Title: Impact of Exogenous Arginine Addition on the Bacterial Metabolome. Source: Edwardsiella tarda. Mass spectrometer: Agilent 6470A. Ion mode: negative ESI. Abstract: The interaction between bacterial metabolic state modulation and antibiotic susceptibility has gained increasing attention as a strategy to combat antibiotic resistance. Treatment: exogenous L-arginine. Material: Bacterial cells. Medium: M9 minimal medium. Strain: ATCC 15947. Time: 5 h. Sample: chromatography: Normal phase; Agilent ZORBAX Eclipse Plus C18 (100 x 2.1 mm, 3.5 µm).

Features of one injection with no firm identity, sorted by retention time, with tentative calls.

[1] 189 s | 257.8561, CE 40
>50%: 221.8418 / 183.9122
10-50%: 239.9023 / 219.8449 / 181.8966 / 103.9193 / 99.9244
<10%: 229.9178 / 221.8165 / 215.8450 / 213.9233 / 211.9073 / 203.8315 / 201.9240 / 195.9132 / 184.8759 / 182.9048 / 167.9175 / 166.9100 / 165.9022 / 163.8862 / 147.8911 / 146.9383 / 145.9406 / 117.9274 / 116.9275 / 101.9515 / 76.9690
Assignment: Reads as inorganic or metal-containing ion. Estimated probability 0.80. The spectrum may be mixed.

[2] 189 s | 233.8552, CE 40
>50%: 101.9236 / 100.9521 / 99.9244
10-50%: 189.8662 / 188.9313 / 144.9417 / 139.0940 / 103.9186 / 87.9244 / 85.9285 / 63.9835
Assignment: Reads as inorganic or metal-containing ion. Estimated probability 0.80. The spectrum may be mixed.

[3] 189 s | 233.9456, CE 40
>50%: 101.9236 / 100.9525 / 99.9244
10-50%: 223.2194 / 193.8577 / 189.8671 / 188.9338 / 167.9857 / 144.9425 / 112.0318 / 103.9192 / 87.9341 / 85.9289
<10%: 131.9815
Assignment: Reads as inorganic or metal-containing ion. Estimated probability 0.80. The spectrum may be mixed.

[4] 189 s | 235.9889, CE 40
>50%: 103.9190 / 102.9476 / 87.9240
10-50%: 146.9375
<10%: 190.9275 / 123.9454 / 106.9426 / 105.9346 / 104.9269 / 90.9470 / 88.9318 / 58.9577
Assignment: Reads as inorganic or metal-containing ion. Estimated probability 0.80. The spectrum may be mixed.

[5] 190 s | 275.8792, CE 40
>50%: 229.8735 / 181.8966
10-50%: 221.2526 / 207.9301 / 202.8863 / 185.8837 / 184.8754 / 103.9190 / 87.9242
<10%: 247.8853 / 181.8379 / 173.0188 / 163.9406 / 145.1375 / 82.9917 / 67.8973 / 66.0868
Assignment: Reads as inorganic or metal-containing ion. Estimated probability 0.80.

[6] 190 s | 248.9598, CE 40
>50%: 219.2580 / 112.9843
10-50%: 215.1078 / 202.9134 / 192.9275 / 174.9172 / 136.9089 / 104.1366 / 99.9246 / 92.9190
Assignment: Reads as inorganic or metal-containing ion. Estimated probability 0.65.

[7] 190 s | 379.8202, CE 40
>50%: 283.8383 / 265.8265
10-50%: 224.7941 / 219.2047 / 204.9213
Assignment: Reads as inorganic or metal-containing ion. Estimated probability 0.80. The spectrum may be mixed.

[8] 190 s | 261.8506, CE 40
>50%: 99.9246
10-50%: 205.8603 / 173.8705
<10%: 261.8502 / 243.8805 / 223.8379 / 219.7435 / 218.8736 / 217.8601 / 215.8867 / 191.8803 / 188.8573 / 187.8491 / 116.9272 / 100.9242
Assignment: Reads as inorganic or metal-containing ion. Estimated probability 0.80.

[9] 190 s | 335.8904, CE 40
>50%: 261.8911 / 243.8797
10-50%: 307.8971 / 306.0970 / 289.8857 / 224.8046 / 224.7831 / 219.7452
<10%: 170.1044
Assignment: Reads as inorganic or metal-containing ion. Estimated probability 0.80.

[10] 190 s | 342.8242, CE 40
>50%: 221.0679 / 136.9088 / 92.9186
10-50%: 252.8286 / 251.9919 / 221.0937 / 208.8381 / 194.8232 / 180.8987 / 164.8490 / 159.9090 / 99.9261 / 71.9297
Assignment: Reads as inorganic or metal-containing ion. Estimated probability 0.80.

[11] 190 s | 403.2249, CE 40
>50%: 267.2318 [C17H31O2-] / 78.9579 [O3P-]
10-50%: 241.8465 / 224.8020 / 218.9720 / 134.0461 / 99.9239
Assignment: Likely formula C20H37O6P ([M-H]-, ion C20H36O6P-). This scan alone may not settle the call. Estimated probability 0.76. The spectrum may be mixed.
Candidates for C20H37O6P [M-H]-, with the chance of each: CCCCCCC1CC1CCCCCCCC(=O)OCC1COP(=O)(O)O1, p=40% | something else, p=60%

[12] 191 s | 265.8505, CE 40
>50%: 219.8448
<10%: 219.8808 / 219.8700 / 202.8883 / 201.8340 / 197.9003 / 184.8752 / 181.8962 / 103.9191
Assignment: Reads as inorganic or metal-containing ion. Estimated probability 0.80.

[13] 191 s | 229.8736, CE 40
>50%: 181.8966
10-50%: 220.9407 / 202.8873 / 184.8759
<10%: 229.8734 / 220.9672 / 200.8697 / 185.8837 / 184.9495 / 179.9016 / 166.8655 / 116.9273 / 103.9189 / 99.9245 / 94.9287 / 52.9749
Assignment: Reads as inorganic or metal-containing ion. Estimated probability 0.80.

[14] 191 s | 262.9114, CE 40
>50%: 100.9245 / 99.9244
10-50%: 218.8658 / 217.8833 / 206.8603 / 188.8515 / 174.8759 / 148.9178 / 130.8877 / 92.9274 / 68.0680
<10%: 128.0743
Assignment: Reads as inorganic or metal-containing ion. Estimated probability 0.80. The spectrum may be mixed.

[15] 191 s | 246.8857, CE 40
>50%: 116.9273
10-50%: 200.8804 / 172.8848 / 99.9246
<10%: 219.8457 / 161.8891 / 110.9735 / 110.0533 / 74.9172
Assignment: Reads as inorganic or metal-containing ion. Estimated probability 0.80.
